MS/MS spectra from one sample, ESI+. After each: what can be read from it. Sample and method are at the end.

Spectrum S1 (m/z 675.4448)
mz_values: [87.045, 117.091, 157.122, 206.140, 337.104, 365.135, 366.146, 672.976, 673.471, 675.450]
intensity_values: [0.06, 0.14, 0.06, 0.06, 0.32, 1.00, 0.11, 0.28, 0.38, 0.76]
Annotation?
Low-mass fragments fit 157.122 C9H17O2+, 117.091 C6H13O2+. tR 8.8 min.

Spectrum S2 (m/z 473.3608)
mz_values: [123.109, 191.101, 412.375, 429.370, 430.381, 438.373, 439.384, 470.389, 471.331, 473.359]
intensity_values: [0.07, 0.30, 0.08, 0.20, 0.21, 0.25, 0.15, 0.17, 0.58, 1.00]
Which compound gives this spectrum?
Tentative composition C30H49O4+. A better scan would help confirm this. Some main peaks are unassigned, so the spectrum may be mixed. tR 8.8 min.

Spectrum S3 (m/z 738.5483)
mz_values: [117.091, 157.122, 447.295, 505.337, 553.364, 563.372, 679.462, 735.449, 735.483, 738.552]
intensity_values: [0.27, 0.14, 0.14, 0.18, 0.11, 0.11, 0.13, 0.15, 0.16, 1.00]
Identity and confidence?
The ion is C40H77NNaO9+. Another ion of the same compound would help confirm this. tR 8.8 min.

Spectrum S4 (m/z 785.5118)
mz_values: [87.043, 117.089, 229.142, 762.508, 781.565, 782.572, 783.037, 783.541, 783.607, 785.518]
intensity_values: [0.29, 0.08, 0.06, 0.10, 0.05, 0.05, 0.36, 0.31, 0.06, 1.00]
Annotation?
Low-mass fragments fit 87.043 C4H7O2+. tR 8.8 min.

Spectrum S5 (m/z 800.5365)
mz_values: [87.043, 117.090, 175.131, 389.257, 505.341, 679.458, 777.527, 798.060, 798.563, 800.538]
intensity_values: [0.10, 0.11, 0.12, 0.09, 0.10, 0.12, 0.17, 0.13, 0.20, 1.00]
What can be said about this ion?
Unassigned. tR 8.8 min.

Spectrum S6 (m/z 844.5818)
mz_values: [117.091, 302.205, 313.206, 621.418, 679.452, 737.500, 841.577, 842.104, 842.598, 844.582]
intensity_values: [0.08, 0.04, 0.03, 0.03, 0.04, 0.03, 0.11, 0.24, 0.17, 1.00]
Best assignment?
Low-mass fragments fit 117.091 C6H13O2+. tR 8.9 min.

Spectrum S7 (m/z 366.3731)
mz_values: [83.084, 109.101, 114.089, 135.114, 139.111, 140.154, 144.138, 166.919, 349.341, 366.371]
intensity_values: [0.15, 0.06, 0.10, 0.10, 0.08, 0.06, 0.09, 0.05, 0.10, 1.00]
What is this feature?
The ion is C24H48NO+. A better scan would help confirm this. tR 8.9 min.

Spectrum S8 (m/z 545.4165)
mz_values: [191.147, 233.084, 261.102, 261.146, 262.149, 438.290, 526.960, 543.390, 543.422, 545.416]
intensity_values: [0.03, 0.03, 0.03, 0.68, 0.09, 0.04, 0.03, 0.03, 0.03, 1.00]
annotation: [null, null, null, "C14H22NaO3+", null, null, null, null, null, "precursor"]
Identity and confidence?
Tentative composition C32H58NaO5+. Confidence 0.73. tR 8.9 min.

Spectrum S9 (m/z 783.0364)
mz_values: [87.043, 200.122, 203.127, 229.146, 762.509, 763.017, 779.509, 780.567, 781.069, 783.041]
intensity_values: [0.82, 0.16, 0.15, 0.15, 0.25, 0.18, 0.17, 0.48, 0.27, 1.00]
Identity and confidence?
Low-mass fragments fit 87.043 C4H7O2+. tR 8.9 min.

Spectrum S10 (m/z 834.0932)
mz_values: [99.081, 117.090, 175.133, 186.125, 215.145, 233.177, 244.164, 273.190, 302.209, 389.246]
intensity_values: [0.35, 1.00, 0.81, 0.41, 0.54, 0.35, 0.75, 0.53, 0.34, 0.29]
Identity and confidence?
Low-mass fragments fit 99.081 C6H11O+. tR 8.9 min.

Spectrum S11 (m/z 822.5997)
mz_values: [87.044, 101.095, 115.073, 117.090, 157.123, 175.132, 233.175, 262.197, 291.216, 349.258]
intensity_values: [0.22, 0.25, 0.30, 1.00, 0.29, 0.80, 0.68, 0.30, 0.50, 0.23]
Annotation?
Low-mass fragments fit 87.044 C4H7O2+. tR 8.9 min.

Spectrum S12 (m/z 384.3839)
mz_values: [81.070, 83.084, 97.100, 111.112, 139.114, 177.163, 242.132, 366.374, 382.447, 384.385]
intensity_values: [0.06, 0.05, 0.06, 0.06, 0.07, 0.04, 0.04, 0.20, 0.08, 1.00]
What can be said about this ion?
The ion is C24H50NO2+. tR 8.9 min.

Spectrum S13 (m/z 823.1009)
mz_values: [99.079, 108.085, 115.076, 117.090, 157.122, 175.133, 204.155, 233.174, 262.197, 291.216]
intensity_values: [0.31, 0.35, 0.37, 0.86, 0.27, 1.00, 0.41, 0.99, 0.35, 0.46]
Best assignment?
Low-mass fragments fit 115.076 C6H11O2+. tR 8.9 min.

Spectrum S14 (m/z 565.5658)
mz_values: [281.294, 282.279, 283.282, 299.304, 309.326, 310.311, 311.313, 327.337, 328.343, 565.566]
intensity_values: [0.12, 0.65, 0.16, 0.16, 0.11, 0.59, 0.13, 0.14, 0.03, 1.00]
annotation: ["C18H37N2+", "C18H36NO+", null, "C18H39N2O+", "C20H41N2+", "C20H40NO+", null, "C20H43N2O+", null, "precursor"]
Annotation?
[M+H]+ of C36H72N2O2; probably N-[2-(hexadecanoylamino)ethyl]octadecanamide, CCCCCCCCCCCCCCCCCC(=O)NCCNC(=O)CCCCCCCCCCCCCCC or a near isomer. Likely class: Fatty Acyls. Confidence 0.72. tR 9.0 min.
Possible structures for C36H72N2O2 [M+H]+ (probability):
  N-[2-(hexadecanoylamino)ethyl]octadecanamide, CCCCCCCCCCCCCCCCCC(=O)NCCNC(=O)CCCCCCCCCCCCCCC (72%)
  not listed (28%)

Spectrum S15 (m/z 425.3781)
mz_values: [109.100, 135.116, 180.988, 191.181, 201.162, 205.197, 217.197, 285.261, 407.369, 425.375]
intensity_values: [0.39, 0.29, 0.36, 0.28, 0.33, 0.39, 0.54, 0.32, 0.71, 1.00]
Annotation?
The ion is C30H49O+. tR 9.0 min.

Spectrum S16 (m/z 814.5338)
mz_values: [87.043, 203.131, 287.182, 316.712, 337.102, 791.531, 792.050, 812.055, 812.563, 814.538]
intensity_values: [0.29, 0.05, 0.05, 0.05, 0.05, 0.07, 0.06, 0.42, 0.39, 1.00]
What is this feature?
Low-mass fragments fit 87.043 C4H7O2+. tR 9.0 min.

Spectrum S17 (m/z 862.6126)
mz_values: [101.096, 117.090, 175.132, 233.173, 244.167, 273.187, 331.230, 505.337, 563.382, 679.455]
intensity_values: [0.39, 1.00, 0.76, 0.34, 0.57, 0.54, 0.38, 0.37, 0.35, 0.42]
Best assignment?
Low-mass fragments fit 101.096 C6H13O+. tR 9.1 min.

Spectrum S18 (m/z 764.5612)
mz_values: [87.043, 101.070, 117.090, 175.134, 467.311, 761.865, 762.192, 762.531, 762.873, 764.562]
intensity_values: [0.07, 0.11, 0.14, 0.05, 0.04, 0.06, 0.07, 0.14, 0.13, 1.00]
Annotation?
Tentative composition C42H79NNaO9+. Another ion of the same compound would help confirm this. tR 9.1 min.

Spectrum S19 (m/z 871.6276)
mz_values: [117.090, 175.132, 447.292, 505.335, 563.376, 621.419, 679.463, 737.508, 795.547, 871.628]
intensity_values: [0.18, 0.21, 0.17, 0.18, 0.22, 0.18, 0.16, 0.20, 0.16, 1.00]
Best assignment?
Unassigned. tR 9.1 min.

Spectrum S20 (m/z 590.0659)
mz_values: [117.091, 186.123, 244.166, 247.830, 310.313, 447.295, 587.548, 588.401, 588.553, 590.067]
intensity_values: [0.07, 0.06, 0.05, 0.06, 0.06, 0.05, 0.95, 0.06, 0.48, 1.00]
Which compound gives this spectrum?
Reads as inorganic or metal-containing ion. Confidence 0.80. tR 9.1 min.

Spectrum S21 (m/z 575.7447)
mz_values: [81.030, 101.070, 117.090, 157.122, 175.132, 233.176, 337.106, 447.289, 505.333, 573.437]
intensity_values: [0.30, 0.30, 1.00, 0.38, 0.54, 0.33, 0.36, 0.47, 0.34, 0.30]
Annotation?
Low-mass fragments fit 101.070 C4H9N2O+. tR 9.1 min.

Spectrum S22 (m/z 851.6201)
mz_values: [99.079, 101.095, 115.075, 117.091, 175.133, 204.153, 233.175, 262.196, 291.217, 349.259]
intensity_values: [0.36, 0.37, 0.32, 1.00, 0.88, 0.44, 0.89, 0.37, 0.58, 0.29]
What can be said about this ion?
No confident match or formula. tR 9.1 min.

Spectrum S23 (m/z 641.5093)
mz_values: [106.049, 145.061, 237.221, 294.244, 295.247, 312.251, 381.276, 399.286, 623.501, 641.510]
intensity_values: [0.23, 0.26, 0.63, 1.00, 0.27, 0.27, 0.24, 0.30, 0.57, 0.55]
annotation: [null, "C5H9N2O3+", "C16H29O+", "C18H32NO2+", null, null, "C21H37N2O4+", "C21H39N2O5+", "C36H67N2O6+ (H2O lost)", "precursor"]
Which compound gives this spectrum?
Ion C36H69N2O7+, likely [M+H]+ of C36H68N2O7; structure open. Likely class: Carboxylic acids and derivatives. Confidence 0.99. tR 9.2 min.
Possible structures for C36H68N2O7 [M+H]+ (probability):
  Topostin D (D640), CCCCCCCCCCCCCC(CC(=O)NCC(=O)NC(CO)C(=O)O)OC(=O)CCCCCCCCCCCC(C)C (14%)
  CC(C)CCCCCCCCCCCC(=O)OC(CCCCCCCCCCC(C)C)CC(=O)NCC(=O)NC(CO)C(=O)O (14%)
  NAGlySer 15:0/16:0, CCCCCCCCCCCCCCC(=O)OC(CCCCCCCC)CCCCCCC(=O)NCC(=O)NC(CO)C(=O)O (4%)
  not listed (68%)

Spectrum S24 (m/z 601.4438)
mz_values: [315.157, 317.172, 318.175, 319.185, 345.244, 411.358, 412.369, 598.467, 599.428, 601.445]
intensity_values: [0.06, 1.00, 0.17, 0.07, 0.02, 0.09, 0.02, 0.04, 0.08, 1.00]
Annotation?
Tentative composition C37H61O6+. A better scan would help confirm this. tR 9.2 min.

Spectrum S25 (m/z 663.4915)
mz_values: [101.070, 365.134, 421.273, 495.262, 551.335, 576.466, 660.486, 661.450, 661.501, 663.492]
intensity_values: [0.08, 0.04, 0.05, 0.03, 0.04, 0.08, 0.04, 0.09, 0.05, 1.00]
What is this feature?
Tentative composition C36H68N2NaO7+. A better scan would help confirm this. tR 9.2 min.

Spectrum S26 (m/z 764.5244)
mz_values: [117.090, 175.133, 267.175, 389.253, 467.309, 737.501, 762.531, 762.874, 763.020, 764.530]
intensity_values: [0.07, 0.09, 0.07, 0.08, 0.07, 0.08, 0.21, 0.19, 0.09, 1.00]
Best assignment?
No annotation. tR 9.2 min.

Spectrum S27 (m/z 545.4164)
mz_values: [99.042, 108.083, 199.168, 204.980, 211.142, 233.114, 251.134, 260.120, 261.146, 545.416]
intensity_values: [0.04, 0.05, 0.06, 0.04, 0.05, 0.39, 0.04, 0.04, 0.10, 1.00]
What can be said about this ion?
Tentative composition C34H57O5+. A better scan would help confirm this. tR 9.2 min.

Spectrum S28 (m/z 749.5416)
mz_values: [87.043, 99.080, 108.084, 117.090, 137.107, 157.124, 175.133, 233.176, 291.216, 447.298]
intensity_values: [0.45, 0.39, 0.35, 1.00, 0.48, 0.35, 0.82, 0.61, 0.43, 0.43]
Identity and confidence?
Low-mass fragments fit 137.107 C8H13N2+, 87.043 C4H7O2+. tR 9.2 min.

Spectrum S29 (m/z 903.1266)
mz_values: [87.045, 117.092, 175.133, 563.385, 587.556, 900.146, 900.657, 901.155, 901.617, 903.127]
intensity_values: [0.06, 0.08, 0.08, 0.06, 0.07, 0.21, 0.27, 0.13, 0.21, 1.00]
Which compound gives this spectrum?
Low-mass fragments fit 87.045 C4H7O2+. tR 9.2 min.

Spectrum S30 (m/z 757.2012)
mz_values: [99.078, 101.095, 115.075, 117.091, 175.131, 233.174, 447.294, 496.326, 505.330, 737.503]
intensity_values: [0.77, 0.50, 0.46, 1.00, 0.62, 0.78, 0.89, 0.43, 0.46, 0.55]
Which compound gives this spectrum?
Low-mass fragments fit 115.075 C6H11O2+. tR 9.2 min.

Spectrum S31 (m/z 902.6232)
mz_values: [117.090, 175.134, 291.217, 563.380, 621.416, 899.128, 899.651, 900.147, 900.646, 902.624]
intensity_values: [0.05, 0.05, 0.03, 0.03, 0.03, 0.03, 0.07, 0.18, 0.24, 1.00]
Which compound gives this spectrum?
Unknown. tR 9.2 min.

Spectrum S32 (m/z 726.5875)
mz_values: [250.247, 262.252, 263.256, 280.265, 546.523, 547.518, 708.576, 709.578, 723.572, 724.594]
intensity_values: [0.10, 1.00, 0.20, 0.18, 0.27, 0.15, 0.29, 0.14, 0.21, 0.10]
annotation: [null, "C18H32N+", null, null, "C36H68NO2+", null, "C42H78NO7+ (H2O lost)", null, null, null]
Best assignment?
A weak lead: HexCer 36:2;O2, C42H79NO8, [M+H]+. Confidence 0.60. tR 9.3 min.

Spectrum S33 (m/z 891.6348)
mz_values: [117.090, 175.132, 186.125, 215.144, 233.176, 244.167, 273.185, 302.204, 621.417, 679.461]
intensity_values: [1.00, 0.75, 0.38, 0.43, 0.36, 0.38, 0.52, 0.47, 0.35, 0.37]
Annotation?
Unassigned. tR 9.3 min.

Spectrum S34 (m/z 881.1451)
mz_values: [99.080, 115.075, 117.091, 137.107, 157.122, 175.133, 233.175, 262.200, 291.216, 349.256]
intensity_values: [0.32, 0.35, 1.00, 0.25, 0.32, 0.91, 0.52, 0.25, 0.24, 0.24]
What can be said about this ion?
Low-mass fragments fit 137.107 C8H13N2+, 117.091 C6H13O2+. tR 9.3 min.

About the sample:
Source: Homo sapiens
MS platform: maXis
Study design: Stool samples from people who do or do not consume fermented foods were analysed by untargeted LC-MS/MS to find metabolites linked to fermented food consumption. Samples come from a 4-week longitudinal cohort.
Material: feces
Project: Danone fermentation study
